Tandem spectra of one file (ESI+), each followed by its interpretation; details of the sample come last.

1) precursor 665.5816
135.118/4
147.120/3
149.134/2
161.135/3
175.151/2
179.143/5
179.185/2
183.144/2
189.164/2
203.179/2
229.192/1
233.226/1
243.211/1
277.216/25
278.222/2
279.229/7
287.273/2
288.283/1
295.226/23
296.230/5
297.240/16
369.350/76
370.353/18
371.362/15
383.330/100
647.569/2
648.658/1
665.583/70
Probably CE 18:2;O, C45H76O3, as [M+H]+. Confidence 0.73. Elutes at 9.7 min.
Annotated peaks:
  179.143 = C12H19O+
  277.216 = C18H29O2+
  295.226 = C18H31O3+
  297.240 = C18H33O3+
  369.350 = C27H45+
  383.330 = C27H43O+
  665.583 = C45H77O3+ precursor

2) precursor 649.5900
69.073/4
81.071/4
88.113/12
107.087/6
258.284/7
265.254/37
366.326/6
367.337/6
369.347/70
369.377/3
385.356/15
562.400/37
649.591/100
Ion formula probably C45H77O2+. Elutes at 9.7 min.

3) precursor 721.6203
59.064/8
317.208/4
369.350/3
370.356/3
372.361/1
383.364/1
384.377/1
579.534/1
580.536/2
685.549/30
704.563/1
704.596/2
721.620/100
Ion formula C47H81N2O3+; adduct and structure open. This ion alone may not settle the call. Elutes at 9.7 min.

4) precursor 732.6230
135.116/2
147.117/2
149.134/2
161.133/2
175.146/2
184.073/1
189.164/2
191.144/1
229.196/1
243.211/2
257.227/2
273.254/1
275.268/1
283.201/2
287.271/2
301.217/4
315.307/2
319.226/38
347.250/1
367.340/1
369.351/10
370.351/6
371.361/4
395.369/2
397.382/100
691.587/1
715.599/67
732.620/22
Losses from the precursor: NH3 to 715.599. Formula candidates: C44H82N3O5+, score 0.42. Elutes at 9.7 min.

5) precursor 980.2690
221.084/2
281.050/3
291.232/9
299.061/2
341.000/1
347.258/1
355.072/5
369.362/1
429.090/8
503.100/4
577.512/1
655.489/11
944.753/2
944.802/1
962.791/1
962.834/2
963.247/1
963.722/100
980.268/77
Reads as siloxane background ion. A better scan would help confirm this. Confidence 0.90. Elutes at 9.7 min.

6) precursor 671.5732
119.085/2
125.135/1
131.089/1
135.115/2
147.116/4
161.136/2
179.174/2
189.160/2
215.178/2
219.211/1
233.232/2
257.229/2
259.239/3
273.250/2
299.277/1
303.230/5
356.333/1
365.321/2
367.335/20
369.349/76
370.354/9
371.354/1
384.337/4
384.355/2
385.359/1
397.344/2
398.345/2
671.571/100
Ion formula probably C47H75O2+. Elutes at 9.8 min.

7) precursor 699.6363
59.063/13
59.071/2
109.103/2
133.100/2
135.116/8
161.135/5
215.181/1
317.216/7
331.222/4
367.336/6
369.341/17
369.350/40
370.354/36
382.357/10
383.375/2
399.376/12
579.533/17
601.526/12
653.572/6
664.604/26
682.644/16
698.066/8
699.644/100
Losses from the precursor: H2O + NH3 to 664.604. Formula candidates: C45H83N2O3+, score 0.65. The first would be C45H82N2O3 as [M+H]+. Under C45H83N2O3+: fragment formulas: 664.604 C45H78NO2+, 601.526 C38H69N2O3+, 399.376 C27H47N2+, 367.336 C27H43+, 133.100 C10H13+. Elutes at 9.8 min.

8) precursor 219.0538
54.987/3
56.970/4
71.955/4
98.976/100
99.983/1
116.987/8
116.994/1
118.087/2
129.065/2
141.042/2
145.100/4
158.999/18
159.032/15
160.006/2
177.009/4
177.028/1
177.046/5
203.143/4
Reads as metal adduct ion. Confidence 0.60. Elutes at 9.8 min.

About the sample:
Species: Rattus norvegicus
Sample: genotype: high capacity runner; time: 52 weeks of diet; material: plasma; method: reversed phase LC-QTOF; treatment: caloric restriction 40%; feeding state: Fast
Title: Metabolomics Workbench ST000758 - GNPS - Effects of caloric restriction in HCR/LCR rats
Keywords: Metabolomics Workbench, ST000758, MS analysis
